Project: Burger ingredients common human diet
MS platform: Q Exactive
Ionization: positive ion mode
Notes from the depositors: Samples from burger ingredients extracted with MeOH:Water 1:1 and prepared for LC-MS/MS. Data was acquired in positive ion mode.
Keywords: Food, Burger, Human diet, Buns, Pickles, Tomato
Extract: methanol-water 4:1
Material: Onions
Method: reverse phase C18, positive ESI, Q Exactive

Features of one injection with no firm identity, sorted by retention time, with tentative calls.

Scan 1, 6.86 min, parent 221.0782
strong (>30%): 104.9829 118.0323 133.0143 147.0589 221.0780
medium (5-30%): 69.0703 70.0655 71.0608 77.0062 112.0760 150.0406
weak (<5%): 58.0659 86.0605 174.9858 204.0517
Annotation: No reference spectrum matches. Ranked ion formulas (unconfirmed): C8H17N2OS2+ (score 0.19, explains 86%). Fragments with one fitting formula: 71.0608 C3H7N2+, 70.0655 C4H8N+, 69.0703 C5H9+.

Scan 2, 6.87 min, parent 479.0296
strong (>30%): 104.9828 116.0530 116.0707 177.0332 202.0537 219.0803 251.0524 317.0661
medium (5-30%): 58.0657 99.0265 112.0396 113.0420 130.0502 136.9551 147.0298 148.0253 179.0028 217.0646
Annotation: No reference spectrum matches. No formula scored well. Fragments with one fitting formula: 130.0502 C5H8NO3+, 116.0707 C5H10NO2+, 112.0396 C5H6NO2+, 58.0657 C3H8N+.

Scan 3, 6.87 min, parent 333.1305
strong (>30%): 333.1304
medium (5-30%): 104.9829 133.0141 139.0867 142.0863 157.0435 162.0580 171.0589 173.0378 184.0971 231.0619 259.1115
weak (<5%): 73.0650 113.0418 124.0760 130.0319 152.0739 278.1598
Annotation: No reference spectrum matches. Ranked ion formulas (unconfirmed): C14H25N2O3S2+ (score 0.54, explains 90%). The first would be C14H24N2O3S2 as [M+H]+. Under C14H25N2O3S2+: peaks explained: 259.1115 C11H19N2O3S+, 231.0619 C9H15N2OS2+, 184.0971 C9H14NO3+, 173.0378 C6H9N2O2S+, 171.0589 C7H11N2OS+, 162.0580 C6H12NO2S+, 157.0435 C6H9N2OS+, 152.0739 C5H14NO2S+, 142.0863 C7H12NO2+, 139.0867 C7H11N2O+, 133.0141 C5H9S2+, 130.0319 C5H8NOS+, 124.0760 C7H10NO+, 113.0418 C6H9S+, 104.9829 C3H5S2+, 73.0650 C4H9O+.

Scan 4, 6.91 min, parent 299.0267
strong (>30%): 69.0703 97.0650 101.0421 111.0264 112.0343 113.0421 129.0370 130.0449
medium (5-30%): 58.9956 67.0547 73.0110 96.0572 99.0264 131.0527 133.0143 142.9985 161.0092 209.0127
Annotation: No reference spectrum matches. Ranked ion formulas (unconfirmed): C10H11N4O3S2+ (score 0.52, explains 100%). The first would be C10H10N4O3S2 as [M+H]+. Under C10H11N4O3S2+: peaks explained: 209.0127 C7H5N4O2S+, 142.9985 C6H7S2+, 129.0370 C6H9OS+, 113.0421 C6H9S+, 111.0264 C6H7S+, 99.0264 C5H7S+, 97.0650 C6H9O+, 73.0110 C3H5S+, 67.0547 C5H7+, 58.9956 C2H3S+.

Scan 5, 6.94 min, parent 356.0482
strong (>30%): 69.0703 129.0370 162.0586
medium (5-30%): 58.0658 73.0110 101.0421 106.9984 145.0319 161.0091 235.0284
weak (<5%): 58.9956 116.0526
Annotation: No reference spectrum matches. No formula scored well. Fragments with one fitting formula: 69.0703 C5H9+, 58.0658 C3H8N+.

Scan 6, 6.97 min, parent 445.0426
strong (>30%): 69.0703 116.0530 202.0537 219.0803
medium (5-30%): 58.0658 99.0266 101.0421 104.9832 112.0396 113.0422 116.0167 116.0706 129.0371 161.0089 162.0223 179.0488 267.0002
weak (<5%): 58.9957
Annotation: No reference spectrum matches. Ranked ion formulas (unconfirmed): C22H13N4O3S2+ (score 0.26, explains 97%). Fragments with one fitting formula: 116.0706 C5H10NO2+, 112.0396 C5H6NO2+, 69.0703 C5H9+, 58.0658 C3H8N+.

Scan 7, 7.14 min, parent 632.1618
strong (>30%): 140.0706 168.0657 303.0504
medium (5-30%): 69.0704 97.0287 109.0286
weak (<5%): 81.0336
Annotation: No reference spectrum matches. Ranked ion formulas (unconfirmed): C29H30NO15+ (score 0.84, explains 73%). Under C29H30NO15+: peaks explained: 303.0504 C15H11O7+, 168.0657 C8H10NO3+, 109.0286 C6H5O2+, 97.0287 C5H5O2+, 81.0336 C5H5O+, 69.0704 C5H9+.

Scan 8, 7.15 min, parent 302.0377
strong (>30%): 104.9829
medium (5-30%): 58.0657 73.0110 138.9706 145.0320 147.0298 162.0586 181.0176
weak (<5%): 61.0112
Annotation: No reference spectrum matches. No formula scored well. Fragments with one fitting formula: 58.0657 C3H8N+.

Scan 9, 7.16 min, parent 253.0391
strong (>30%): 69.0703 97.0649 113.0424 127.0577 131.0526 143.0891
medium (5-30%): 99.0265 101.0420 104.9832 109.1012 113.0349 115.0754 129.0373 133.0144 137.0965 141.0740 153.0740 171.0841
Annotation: Ion formula probably C9H17O2S3+. The call may need more than this one scan. Confidence 0.50.
Assigned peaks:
- 171.0841 = C9H15OS+ loss of H2OS2
- 153.0740 = C9H13S+ loss of H4O2S2
- 143.0891 = C8H15S+ loss of CH2O2S2
- 141.0740 = C8H13S+ loss of CH4O2S2
- 137.0965 = C9H13O+ loss of H4OS3
- 133.0144 = C5H9S2+ loss of C4H8O2S
- 131.0526 = C6H11OS+ loss of C3H6OS2
- 129.0373 = C6H9OS+ loss of C3H8OS2
- 127.0577 = C7H11S+ loss of C2H6O2S2
- 115.0754 = C6H11O2+ loss of C3H6S3
- 113.0424 = C6H9S+ loss of C3H8O2S2
- 109.1012 = C8H13+ loss of CH4O2S3
- 104.9832 = C3H5S2+ loss of C6H12O2S
- 101.0420 = C5H9S+ loss of C4H8O2S2
- 99.0265 = C5H7S+ loss of C4H10O2S2
- 97.0649 = C6H9O+ loss of C3H8OS3
- 69.0703 = C5H9+ loss of C4H8O2S3

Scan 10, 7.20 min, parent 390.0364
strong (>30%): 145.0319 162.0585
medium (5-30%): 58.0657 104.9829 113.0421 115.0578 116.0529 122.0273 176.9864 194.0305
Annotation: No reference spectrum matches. No formula scored well. Fragments with one fitting formula: 58.0657 C3H8N+.

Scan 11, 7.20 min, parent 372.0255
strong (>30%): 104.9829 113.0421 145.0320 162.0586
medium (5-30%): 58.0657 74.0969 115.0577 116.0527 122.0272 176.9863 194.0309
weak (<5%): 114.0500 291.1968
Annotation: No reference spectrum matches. No formula scored well. Fragments with one fitting formula: 74.0969 C4H12N+, 58.0657 C3H8N+.

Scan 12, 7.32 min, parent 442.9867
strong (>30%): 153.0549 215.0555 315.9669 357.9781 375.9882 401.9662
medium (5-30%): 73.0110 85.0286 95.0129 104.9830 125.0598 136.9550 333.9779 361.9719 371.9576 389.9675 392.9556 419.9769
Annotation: Reads as inorganic or metal-containing ion. Confidence 0.80.

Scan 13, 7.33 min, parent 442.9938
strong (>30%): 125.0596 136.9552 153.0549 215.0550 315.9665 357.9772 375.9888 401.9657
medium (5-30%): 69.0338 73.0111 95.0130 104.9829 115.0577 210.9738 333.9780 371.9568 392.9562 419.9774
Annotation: Reads as inorganic or metal-containing ion. Confidence 0.80.

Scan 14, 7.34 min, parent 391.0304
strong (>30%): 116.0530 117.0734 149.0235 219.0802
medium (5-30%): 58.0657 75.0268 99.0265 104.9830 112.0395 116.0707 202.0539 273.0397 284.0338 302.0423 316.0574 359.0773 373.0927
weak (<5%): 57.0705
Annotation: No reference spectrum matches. No formula scored well. Fragments with one fitting formula: 116.0707 C5H10NO2+, 112.0395 C5H6NO2+, 58.0657 C3H8N+.

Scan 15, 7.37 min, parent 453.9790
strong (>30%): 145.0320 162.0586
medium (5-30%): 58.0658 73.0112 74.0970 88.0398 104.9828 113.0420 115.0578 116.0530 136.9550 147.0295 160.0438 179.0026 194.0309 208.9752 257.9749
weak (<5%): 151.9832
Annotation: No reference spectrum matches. No formula scored well. Fragments with one fitting formula: 88.0398 C3H6NO2+, 74.0970 C4H12N+, 58.0658 C3H8N+.

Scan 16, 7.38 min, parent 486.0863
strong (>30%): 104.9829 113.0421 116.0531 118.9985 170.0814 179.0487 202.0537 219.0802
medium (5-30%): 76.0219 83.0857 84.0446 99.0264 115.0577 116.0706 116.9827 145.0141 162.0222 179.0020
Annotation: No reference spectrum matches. No formula scored well. Fragments with one fitting formula: 170.0814 C8H12NO3+, 116.0706 C5H10NO2+, 84.0446 C4H6NO+, 83.0857 C6H11+. Possible markers: 84.0446 (glutamate or glutamine fragment).

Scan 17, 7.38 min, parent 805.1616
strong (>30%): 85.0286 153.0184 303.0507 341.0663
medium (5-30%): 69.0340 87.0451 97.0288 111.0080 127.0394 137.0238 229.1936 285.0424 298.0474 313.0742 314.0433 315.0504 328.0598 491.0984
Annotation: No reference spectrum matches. No formula scored well. Fragments with one fitting formula: 127.0394 C6H7O3+, 111.0080 C5H3O3+, 97.0288 C5H5O2+, 85.0286 C4H5O2+, 69.0340 C4H5O+.

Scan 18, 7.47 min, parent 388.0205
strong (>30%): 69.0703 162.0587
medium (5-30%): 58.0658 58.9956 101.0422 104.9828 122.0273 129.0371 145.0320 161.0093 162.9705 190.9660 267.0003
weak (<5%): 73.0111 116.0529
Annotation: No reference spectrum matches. No formula scored well. Fragments with one fitting formula: 69.0703 C5H9+, 58.0658 C3H8N+.

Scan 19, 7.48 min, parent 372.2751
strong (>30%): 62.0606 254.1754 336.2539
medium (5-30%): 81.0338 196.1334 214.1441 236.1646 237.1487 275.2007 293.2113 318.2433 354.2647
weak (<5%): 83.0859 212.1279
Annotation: Tentatively the lipid NAE 18:2;O3 (C20H37NO5, [M+H]+). Confidence 0.67.
Assigned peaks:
- 354.2647 = C20H36NO4+ loss of H2O
- 336.2539 = C20H34NO3+ loss of 2 H2O
- 318.2433 = C20H32NO2+ loss of 3 H2O
- 293.2113 = C18H29O3+ loss of C2H9NO2
- 275.2007 = C18H27O2+ loss of C2H11NO3
- 254.1754 = C14H24NO3+ loss of C6H14O2
- 214.1441 = C11H20NO3+ loss of C9H18O2
- 212.1279 = C11H18NO3+ loss of C9H20O2
- 196.1334 = C11H18NO2+ loss of C9H20O3
- 83.0859 = C6H11+
- 81.0338 = C5H5O+
- 62.0606 = C2H8NO+

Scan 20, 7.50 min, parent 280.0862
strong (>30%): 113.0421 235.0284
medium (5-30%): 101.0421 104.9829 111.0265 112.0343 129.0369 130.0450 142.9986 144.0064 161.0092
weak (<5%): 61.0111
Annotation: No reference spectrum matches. No formula scored well. Neutral losses: C2H7N to 235.0284.

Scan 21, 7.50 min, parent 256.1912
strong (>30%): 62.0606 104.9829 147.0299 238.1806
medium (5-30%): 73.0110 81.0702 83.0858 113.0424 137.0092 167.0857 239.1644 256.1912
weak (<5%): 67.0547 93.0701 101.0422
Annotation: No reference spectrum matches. No formula scored well. Neutral losses: NH3 to 239.1644, H2O to 238.1806. Fragments with one fitting formula: 83.0858 C6H11+, 81.0702 C6H9+, 62.0606 C2H8NO+.

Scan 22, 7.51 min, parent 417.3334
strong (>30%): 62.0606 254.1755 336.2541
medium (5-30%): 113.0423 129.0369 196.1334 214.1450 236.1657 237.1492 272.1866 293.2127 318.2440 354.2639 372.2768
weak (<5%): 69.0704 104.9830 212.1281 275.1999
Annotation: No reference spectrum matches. Ranked ion formulas (unconfirmed): C22H45N2O5+ (score 0.39, explains 52%). Fragments with one fitting formula: 62.0606 C2H8NO+.

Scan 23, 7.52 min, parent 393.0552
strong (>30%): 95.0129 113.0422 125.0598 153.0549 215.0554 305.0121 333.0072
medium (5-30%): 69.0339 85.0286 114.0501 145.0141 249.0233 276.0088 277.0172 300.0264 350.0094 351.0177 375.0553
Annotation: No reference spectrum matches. No formula scored well. Fragments with one fitting formula: 153.0549 C8H9O3+, 125.0598 C7H9O2+, 95.0129 C5H3O2+, 85.0286 C4H5O2+, 69.0339 C4H5O+.

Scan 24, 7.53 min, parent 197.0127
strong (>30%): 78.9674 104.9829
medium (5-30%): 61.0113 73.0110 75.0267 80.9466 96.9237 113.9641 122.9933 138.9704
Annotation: Ion formula probably C6H13OS3+. Confidence 0.87.
Possible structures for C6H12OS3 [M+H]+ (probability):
- 0.09 C=CC[S+]([O-])C(CS)CS (in silico)
- 0.03 CC=CSSSCC(C)O (in silico)
- 0.88 something else
Assigned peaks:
- 138.9704 = C3H7S3+ loss of C3H6O
- 122.9933 = C3H7OS2+ loss of C3H6S
- 104.9829 = C3H5S2+ loss of C3H8OS
- 80.9466 = HOS2+ loss of C6H12S
- 78.9674 = CH3S2+ loss of C5H10OS
- 75.0267 = C3H7S+ loss of C3H6OS2
- 73.0110 = C3H5S+ loss of C3H8OS2
- 61.0113 = C2H5S+ loss of C4H8OS2

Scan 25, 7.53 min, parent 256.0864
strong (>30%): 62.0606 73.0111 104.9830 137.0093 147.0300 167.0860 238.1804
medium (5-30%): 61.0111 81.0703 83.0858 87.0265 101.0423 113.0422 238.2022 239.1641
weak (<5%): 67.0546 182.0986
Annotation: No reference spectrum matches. No formula scored well. Fragments with one fitting formula: 83.0858 C6H11+, 81.0703 C6H9+, 62.0606 C2H8NO+.
